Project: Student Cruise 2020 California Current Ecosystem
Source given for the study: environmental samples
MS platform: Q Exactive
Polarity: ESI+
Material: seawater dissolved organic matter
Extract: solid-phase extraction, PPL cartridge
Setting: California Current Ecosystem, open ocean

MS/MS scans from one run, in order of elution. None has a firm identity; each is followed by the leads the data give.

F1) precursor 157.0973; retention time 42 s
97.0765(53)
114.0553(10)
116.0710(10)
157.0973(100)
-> Ion C7H13N2O2+, likely [M+H]+ of C7H12N2O2; structure open. Estimated probability 0.89.
Peak assignments: 157.0973 C7H13N2O2+ (precursor) | 116.0710 C5H10NO2+ (loss of C2H3N) | 114.0553 C5H8NO2+ (loss of C2H5N) | 97.0765 C5H9N2+ (loss of C2H4O2)
Structure candidates for C7H12N2O2 [M+H]+, most likely first: 0.20 methyl 2-methyl-1,4,5,6-tetrahydropyrimidine-6-carboxylate, COC(=O)C1CCN=C(C)N1 | 0.80 none of these

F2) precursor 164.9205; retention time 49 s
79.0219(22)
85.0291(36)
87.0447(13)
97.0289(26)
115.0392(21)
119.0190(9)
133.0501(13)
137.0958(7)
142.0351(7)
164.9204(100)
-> No annotation.

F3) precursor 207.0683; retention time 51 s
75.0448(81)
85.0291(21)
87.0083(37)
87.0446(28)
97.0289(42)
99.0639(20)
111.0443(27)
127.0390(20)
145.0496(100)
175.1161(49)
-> Low-mass fragments fit 87.0446 C4H7O2+, 87.0083 C3H3O3+, 85.0291 C4H5O2+, 75.0448 C3H7O2+.

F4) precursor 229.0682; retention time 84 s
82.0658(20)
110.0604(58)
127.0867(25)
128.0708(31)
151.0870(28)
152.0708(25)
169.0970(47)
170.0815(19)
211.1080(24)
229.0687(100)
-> Best ion formula, uncertain: C8H14NaO6+. Some main peaks are unassigned, so the spectrum may be mixed.

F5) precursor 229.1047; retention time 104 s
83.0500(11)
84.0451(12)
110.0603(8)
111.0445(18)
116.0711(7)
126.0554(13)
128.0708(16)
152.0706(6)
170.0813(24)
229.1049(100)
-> Low-mass fragments fit 170.0813 C8H12NO3+, 110.0603 C6H8NO+.

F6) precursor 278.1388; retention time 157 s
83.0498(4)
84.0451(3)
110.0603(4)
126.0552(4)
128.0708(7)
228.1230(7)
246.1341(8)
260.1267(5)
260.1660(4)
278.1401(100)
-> The ion is C15H20NO4+. Estimated probability 0.99.
Peak assignments: 278.1401 C15H20NO4+ (precursor) | 228.1230 C11H18NO4+ (loss of C4H2) | 128.0708 C6H10NO2+ | 126.0552 C6H8NO2+ | 110.0603 C6H8NO+ | 84.0451 C4H6NO+ | 83.0498 C5H7O+

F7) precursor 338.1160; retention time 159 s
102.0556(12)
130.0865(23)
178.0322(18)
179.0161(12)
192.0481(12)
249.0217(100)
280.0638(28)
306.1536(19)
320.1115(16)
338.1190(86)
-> Best ion formula, uncertain: C15H20N3O4S+. Estimated probability 0.55.
Peak assignments: 338.1190 C15H20N3O4S+ (precursor) | 249.0217 C12H9O4S+ (loss of C3H11N3) | 192.0481 C10H10NOS+ | 179.0161 C9H7O2S+ | 178.0322 C9H8NOS+ | 130.0865 C6H12NO2+ | 102.0556 C4H8NO2+

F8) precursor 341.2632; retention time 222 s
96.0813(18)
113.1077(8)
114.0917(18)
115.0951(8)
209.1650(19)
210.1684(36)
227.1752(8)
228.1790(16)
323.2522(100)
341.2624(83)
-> Best ion formula, uncertain: C18H34N3O3+. What was isolated is the M+1 isotope of that ion.
